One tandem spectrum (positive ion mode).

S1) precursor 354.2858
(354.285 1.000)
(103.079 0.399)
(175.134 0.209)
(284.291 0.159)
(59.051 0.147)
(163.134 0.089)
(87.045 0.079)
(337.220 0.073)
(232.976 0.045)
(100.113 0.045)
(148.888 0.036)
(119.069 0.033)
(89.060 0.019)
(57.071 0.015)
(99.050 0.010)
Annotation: Ion formula probably C17H40NO6+. A better scan would help confirm this. tR 5.2 min.

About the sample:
Sample origin: Mus musculus
Run details: genotype: db/+ heterozygote; treatment: control diet; method: QTOF positive mode; material: sciatic nerve; time: 36 weeks of age; strain: BL6 (C57BL/6J)
Project: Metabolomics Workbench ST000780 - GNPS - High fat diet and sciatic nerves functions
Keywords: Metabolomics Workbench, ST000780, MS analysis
